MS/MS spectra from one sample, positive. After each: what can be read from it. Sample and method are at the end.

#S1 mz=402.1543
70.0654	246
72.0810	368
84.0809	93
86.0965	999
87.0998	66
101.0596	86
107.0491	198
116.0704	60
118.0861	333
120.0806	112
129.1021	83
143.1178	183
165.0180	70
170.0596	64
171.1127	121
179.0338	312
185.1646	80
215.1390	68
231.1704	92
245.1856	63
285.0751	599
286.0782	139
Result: Best ion formula, uncertain: C21H24NO7+. Estimated probability 0.72. Retention 2.5 min.
Assigned peaks: 285.0751 C16H13O5+ | 179.0338 C9H7O4+ | 170.0596 C11H8NO+ | 165.0180 C8H5O4+ | 118.0861 C5H12NO2+ | 116.0704 C5H10NO2+ | 107.0491 C7H7O+ | 101.0596 C5H9O2+ | 86.0965 C5H12N+ | 84.0809 C5H10N+ | 72.0810 C4H10N+ | 70.0654 C4H8N+

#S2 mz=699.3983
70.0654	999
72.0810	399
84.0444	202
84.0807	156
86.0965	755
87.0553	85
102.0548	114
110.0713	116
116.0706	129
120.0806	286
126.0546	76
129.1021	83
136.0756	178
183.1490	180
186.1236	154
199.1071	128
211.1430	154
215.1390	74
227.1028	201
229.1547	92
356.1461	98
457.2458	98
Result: By mass alone: 116.0706 C5H10NO2+, 102.0548 C4H8NO2+, 87.0553 C3H7N2O+, 86.0965 C5H12N+, 84.0807 C5H10N+, 84.0444 C4H6NO+, 72.0810 C4H10N+, 70.0654 C4H8N+. No confident formula. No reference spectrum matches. Retention 2.6 min.

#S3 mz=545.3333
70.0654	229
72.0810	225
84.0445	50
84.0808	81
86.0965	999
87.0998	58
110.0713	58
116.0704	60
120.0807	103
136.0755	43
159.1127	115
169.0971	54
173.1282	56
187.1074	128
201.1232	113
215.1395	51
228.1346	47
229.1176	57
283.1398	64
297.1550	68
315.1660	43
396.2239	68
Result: By mass alone: 116.0704 C5H10NO2+, 86.0965 C5H12N+, 84.0808 C5H10N+, 72.0810 C4H10N+, 70.0654 C4H8N+. No confident formula. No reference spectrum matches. Retention 2.6 min.

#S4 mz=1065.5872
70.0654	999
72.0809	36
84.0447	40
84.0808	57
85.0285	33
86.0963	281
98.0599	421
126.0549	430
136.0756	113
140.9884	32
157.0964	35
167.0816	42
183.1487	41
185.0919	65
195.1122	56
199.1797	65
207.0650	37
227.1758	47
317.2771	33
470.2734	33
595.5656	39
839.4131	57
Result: Ion C54H81N8O14+, likely [2M+H]+ of C27H40N4O7; structure open. Another ion of the same compound would help confirm this. Estimated probability 0.84. Retention 2.6 min.
Assigned peaks: 227.1758 C12H23N2O2+ | 199.1797 C11H23N2O+ | 195.1122 C10H15N2O2+ | 185.0919 C8H13N2O3+ | 183.1487 C10H19N2O+ | 167.0816 C8H11N2O2+ | 136.0756 C8H10NO+ | 126.0549 C6H8NO2+ | 98.0599 C5H8NO+ | 86.0963 C5H12N+ | 84.0808 C5H10N+ | 84.0447 C4H6NO+ | 70.0654 C4H8N+

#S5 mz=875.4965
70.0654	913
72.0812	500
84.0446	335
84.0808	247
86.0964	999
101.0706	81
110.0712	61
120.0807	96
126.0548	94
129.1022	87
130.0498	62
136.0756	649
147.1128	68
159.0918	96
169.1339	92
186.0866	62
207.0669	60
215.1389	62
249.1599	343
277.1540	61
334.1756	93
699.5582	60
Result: Ion C41H67N10O11+, likely [M+H]+ of C41H66N10O11; structure open. Estimated probability 0.72. Retention 2.6 min.
Assigned peaks: 277.1540 C15H21N2O3+ | 249.1599 C14H21N2O2+ | 215.1389 C10H19N2O3+ | 207.0669 C12H7N4+ | 186.0866 C7H12N3O3+ | 169.1339 C9H17N2O+ | 159.0918 C10H11N2+ | 147.1128 C6H15N2O2+ | 136.0756 C8H10NO+ | 130.0498 C5H8NO3+ | 129.1022 C6H13N2O+ | 126.0548 C6H8NO2+ | 110.0712 C5H8N3+ | 101.0706 C4H9N2O+ | 86.0964 C5H12N+ | 84.0808 C5H10N+ | 84.0446 C4H6NO+ | 72.0812 C4H10N+ | 70.0654 C4H8N+

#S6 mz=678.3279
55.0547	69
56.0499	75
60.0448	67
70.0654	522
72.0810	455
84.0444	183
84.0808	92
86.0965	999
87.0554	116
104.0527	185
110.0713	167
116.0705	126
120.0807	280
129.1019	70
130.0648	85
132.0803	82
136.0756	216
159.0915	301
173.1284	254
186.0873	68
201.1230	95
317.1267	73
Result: By mass alone: 159.0915 C10H11N2+, 132.0803 C9H10N+, 130.0648 C9H8N+, 116.0705 C5H10NO2+, 87.0554 C3H7N2O+, 86.0965 C5H12N+, 84.0808 C5H10N+, 84.0444 C4H6NO+, 72.0810 C4H10N+, 70.0654 C4H8N+, 60.0448 C2H6NO+, 56.0499 C3H6N+, 55.0547 C4H7+. No confident formula. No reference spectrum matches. Retention 2.7 min.

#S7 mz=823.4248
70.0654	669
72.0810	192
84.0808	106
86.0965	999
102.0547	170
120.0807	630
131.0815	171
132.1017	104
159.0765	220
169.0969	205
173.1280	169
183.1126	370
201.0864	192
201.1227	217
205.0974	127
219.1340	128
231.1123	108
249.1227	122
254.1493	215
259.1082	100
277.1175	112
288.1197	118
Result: Best ion formula, uncertain: C37H59N8O13+. Estimated probability 0.78. Retention 2.8 min.
Assigned peaks: 277.1175 C14H17N2O4+ | 259.1082 C14H15N2O3+ | 254.1493 C12H20N3O3+ | 249.1227 C13H17N2O3+ | 231.1123 C13H15N2O2+ | 205.0974 C11H13N2O2+ | 201.1227 C9H17N2O3+ | 201.0864 C8H13N2O4+ | 183.1126 C9H15N2O2+ | 173.1280 C8H17N2O2+ | 169.0969 C8H13N2O2+ | 159.0765 C6H11N2O3+ | 132.1017 C6H14NO2+ | 131.0815 C5H11N2O2+ | 102.0547 C4H8NO2+ | 86.0965 C5H12N+ | 84.0808 C5H10N+ | 72.0810 C4H10N+ | 70.0654 C4H8N+

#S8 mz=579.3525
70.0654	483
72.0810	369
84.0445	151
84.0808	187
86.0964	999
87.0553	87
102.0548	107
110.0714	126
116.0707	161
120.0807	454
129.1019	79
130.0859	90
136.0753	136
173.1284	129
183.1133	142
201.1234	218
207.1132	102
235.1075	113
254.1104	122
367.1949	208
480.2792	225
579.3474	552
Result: By mass alone: 116.0707 C5H10NO2+, 102.0548 C4H8NO2+, 87.0553 C3H7N2O+, 86.0964 C5H12N+, 84.0808 C5H10N+, 84.0445 C4H6NO+, 72.0810 C4H10N+, 70.0654 C4H8N+. No confident formula. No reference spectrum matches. Retention 2.8 min.

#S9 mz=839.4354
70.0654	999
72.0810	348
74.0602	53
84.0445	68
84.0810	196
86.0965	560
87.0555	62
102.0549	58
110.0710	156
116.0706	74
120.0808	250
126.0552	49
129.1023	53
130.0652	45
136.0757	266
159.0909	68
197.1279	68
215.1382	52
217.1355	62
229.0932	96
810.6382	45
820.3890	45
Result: By mass alone: 159.0909 C10H11N2+, 116.0706 C5H10NO2+, 102.0549 C4H8NO2+, 87.0555 C3H7N2O+, 86.0965 C5H12N+, 84.0810 C5H10N+, 84.0445 C4H6NO+, 74.0602 C3H8NO+, 72.0810 C4H10N+, 70.0654 C4H8N+. No confident formula. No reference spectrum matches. Retention 2.8 min.

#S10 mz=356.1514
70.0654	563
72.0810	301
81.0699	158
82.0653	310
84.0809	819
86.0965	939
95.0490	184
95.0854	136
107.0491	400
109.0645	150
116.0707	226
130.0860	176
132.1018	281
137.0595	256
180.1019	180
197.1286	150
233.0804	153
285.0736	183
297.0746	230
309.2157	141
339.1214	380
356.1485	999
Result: By mass alone: 116.0707 C5H10NO2+, 95.0854 C7H11+, 86.0965 C5H12N+, 84.0809 C5H10N+, 82.0653 C5H8N+, 81.0699 C6H9+, 72.0810 C4H10N+, 70.0654 C4H8N+. No confident formula. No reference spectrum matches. Retention 2.8 min.

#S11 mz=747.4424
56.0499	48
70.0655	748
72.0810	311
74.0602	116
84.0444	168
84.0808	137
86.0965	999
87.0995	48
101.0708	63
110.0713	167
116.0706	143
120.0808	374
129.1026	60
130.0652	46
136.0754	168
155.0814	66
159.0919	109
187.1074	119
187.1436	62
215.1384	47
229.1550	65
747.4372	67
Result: By mass alone: 129.1026 C6H13N2O+, 116.0706 C5H10NO2+, 101.0708 C4H9N2O+, 86.0965 C5H12N+, 84.0808 C5H10N+, 84.0444 C4H6NO+, 74.0602 C3H8NO+, 72.0810 C4H10N+, 70.0655 C4H8N+. No confident formula. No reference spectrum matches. Retention 2.9 min.

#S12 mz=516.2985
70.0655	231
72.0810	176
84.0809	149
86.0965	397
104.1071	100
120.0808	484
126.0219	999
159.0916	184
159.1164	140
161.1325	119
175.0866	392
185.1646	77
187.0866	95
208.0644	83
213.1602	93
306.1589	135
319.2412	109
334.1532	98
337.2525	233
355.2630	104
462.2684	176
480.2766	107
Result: Tentatively taurohyocholic acid, CC(CCC(=O)NCCS(=O)(=O)O)C1CCC2C3C(O)C(O)C4CC(O)CCC4(C)C3CCC12C or a related isomer (C26H45NO7S, [M+H]+). Estimated probability 0.69. Retention 3.2 min.
Structure candidates for C26H45NO7S [M+H]+, most likely first: taurohyocholic acid, CC(CCC(=O)NCCS(=O)(=O)O)C1CCC2C3C(O)C(O)C4CC(O)CCC4(C)C3CCC12C, p=0.28 | CC(CCC(=O)NCCS(=O)(=O)O)C1CCC2C3(O)CCC4CC(O)CCC4(C)C3CC(O)C12C, p=0.12 | CC(CCC(=O)NCCS(=O)(=O)O)C1CCC2C3C(O)CC4CC(O)CCC4(C)C3(O)CCC12C, p=0.04 | something else, p=0.56
Assigned peaks: 480.2766 C26H42NO5S+ loss of 2 H2O | 462.2684 C26H40NO4S+ loss of 3 H2O | 355.2630 C24H35O2+ | 337.2525 C24H33O+ | 319.2412 C24H31+ | 208.0644 C7H14NO4S+ | 161.1325 C12H17+ | 159.1164 C12H15+ | 126.0219 C2H8NO3S+ | 104.1071 C5H14NO+ | 86.0965 C5H12N+ | 84.0809 C5H10N+ | 72.0810 C4H10N+ | 70.0655 C4H8N+

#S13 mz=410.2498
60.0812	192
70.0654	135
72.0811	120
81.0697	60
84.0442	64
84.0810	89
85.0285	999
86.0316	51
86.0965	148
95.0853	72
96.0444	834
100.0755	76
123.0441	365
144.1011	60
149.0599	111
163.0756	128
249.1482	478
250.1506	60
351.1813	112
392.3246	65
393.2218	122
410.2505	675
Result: Ion C22H36NO6+, likely [M+H]+ of C22H35NO6; structure open. Estimated probability 0.87. Retention 3.2 min.
Structure candidates for C22H35NO6 [M+H]+, most likely first: C[N+](C)(C)CC(CC(=O)[O-])OC(=O)CCCCCCCCc1ccc(O)c(O)c1 (in silico), p=0.15 | C[N+](C)(C)CC(CC(=O)[O-])OC(=O)CCCCCCCCc1cc(O)cc(O)c1 (in silico), p=0.07 | something else, p=0.78
Assigned peaks: 410.2505 precursor | 351.1813 C19H27O6+ loss of C3H9N | 249.1482 C15H21O3+ | 163.0756 C10H11O2+ | 149.0599 C9H9O2+ | 144.1011 C7H14NO2+ | 123.0441 C7H7O2+ | 100.0755 C5H10NO+ | 96.0444 C5H6NO+ | 95.0853 C7H11+ | 86.0965 C5H12N+ | 85.0285 C4H5O2+ | 84.0810 C5H10N+ | 84.0442 C4H6NO+ | 81.0697 C6H9+ | 72.0811 C4H10N+ | 70.0654 C4H8N+ | 60.0812 C3H10N+

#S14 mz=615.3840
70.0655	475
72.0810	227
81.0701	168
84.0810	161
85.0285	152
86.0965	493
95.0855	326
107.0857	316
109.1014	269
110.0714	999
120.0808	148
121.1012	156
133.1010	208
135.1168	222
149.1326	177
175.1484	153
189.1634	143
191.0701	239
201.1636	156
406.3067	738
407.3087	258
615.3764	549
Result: By mass alone: 149.1326 C11H17+, 135.1168 C10H15+, 133.1010 C10H13+, 121.1012 C9H13+, 109.1014 C8H13+, 107.0857 C8H11+, 95.0855 C7H11+, 86.0965 C5H12N+, 85.0285 C4H5O2+, 84.0810 C5H10N+, 81.0701 C6H9+, 72.0810 C4H10N+, 70.0655 C4H8N+. No confident formula. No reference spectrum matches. Retention 3.4 min.

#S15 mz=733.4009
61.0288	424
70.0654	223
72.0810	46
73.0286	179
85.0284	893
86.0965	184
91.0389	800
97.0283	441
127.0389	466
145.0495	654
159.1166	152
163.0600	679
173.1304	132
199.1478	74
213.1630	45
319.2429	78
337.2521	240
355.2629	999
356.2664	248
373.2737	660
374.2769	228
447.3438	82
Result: By mass alone: 159.1166 C12H15+, 91.0389 C3H7O3+, 86.0965 C5H12N+, 85.0284 C4H5O2+, 73.0286 C3H5O2+, 70.0654 C4H8N+, 61.0288 C2H5O2+. No confident formula. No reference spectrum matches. Retention 3.6 min.

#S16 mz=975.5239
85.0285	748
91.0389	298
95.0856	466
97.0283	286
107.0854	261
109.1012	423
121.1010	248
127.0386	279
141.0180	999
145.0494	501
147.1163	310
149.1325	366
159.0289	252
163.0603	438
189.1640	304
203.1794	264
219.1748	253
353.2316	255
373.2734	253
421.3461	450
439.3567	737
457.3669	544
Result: By mass alone: 149.1325 C11H17+, 147.1163 C11H15+, 121.1010 C9H13+, 109.1012 C8H13+, 107.0854 C8H11+, 95.0856 C7H11+, 91.0389 C3H7O3+, 85.0285 C4H5O2+. No confident formula. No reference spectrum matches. Retention 3.8 min.

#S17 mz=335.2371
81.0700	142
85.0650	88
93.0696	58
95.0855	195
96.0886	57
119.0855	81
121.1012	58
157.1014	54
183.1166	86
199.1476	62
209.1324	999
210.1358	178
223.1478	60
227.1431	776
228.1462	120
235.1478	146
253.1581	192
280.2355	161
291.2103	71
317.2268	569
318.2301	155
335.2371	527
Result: Best ion formula, uncertain: C24H31O+. Estimated probability 0.85. Retention 4.0 min.
Assigned peaks: 335.2371 precursor | 317.2268 C24H29+ loss of H2O | 291.2103 C22H27+ loss of C2H4O | 253.1581 C18H21O+ loss of C6H10 | 235.1478 C18H19+ | 227.1431 C16H19O+ | 223.1478 C17H19+ | 209.1324 C16H17+ | 199.1476 C15H19+ | 183.1166 C14H15+ | 157.1014 C12H13+ | 121.1012 C9H13+ | 119.0855 C9H11+ | 95.0855 C7H11+ | 93.0696 C7H9+ | 85.0650 C5H9O+ | 81.0700 C6H9+

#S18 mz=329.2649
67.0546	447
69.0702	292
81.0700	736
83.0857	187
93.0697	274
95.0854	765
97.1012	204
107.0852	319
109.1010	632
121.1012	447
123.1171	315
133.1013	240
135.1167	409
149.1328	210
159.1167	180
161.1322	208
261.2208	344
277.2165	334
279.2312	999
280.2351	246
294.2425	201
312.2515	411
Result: By mass alone: 123.1171 C9H15+, 121.1012 C9H13+, 109.1010 C8H13+, 107.0852 C8H11+, 97.1012 C7H13+, 95.0854 C7H11+, 93.0697 C7H9+, 83.0857 C6H11+, 81.0700 C6H9+, 69.0702 C5H9+, 67.0546 C5H7+. No confident formula. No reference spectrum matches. Retention 4.5 min.

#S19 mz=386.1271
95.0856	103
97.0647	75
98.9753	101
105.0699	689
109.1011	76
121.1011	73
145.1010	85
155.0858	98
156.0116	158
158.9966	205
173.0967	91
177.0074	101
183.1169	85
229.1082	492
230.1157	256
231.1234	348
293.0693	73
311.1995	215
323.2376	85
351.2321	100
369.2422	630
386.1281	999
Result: Ion C18H20N5O3S+, likely [M+H]+ of C18H19N5O3S; structure open. This scan alone may not settle the call. Estimated probability 0.93. Retention 4.5 min.
Structure candidates for C18H19N5O3S [M+H]+, most likely first: Nc1ccc(S(=O)(=O)Nc2nc3ccccc3nc2N2CCOCC2)cc1, p=0.10 | something else, p=0.90
Assigned peaks: 386.1281 precursor | 293.0693 C12H13N4O3S+ loss of C6H7N | 231.1234 C12H15N4O+ | 230.1157 C12H14N4O+• | 229.1082 C12H13N4O+ | 183.1169 C14H15+ | 173.0967 C12H13O+ | 156.0116 C6H6NO2S+ | 155.0858 C12H11+ | 145.1010 C11H13+ | 121.1011 C9H13+ | 109.1011 C8H13+ | 105.0699 C8H9+ | 97.0647 C6H9O+ | 95.0856 C7H11+

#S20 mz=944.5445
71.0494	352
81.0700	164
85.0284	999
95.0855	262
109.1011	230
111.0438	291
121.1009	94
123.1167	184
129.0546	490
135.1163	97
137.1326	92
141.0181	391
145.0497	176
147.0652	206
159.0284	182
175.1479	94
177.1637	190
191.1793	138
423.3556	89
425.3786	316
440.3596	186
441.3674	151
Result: By mass alone: 137.1326 C10H17+, 135.1163 C10H15+, 123.1167 C9H15+, 121.1009 C9H13+, 109.1011 C8H13+, 95.0855 C7H11+, 85.0284 C4H5O2+, 81.0700 C6H9+, 71.0494 C4H7O+. No confident formula. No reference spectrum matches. Retention 4.5 min.

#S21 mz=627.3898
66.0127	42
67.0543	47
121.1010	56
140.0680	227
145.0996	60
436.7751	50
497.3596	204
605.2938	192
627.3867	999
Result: By mass alone: 121.1010 C9H13+, 67.0543 C5H7+. No confident formula. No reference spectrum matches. Retention 4.6 min.

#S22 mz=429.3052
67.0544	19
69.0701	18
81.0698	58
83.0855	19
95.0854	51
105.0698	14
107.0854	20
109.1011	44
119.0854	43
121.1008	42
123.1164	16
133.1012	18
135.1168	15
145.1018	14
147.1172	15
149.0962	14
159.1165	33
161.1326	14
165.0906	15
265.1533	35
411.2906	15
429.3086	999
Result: By mass alone: 161.1326 C12H17+, 159.1165 C12H15+, 147.1172 C11H15+, 145.1018 C11H13+, 135.1168 C10H15+, 133.1012 C10H13+, 123.1164 C9H15+, 121.1008 C9H13+, 119.0854 C9H11+, 109.1011 C8H13+, 107.0854 C8H11+, 105.0698 C8H9+, 95.0854 C7H11+, 83.0855 C6H11+, 81.0698 C6H9+, 69.0701 C5H9+, 67.0544 C5H7+. Ranked ion formulas (unconfirmed): C21H41N4O5+ (score 0.24, explains 90%). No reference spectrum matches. Retention 4.9 min.

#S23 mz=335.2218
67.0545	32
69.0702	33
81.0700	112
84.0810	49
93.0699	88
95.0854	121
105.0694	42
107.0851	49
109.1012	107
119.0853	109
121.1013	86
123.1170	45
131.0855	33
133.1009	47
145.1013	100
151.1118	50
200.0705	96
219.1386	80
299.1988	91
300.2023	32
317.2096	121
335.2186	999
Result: By mass alone: 151.1118 C10H15O+, 145.1013 C11H13+, 133.1009 C10H13+, 131.0855 C10H11+, 123.1170 C9H15+, 121.1013 C9H13+, 119.0853 C9H11+, 109.1012 C8H13+, 107.0851 C8H11+, 105.0694 C8H9+, 95.0854 C7H11+, 93.0699 C7H9+, 84.0810 C5H10N+, 81.0700 C6H9+, 69.0702 C5H9+, 67.0545 C5H7+. No confident formula. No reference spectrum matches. Retention 5.1 min.

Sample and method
Source: Mus musculus
Acquired on: Q Exactive
Preparation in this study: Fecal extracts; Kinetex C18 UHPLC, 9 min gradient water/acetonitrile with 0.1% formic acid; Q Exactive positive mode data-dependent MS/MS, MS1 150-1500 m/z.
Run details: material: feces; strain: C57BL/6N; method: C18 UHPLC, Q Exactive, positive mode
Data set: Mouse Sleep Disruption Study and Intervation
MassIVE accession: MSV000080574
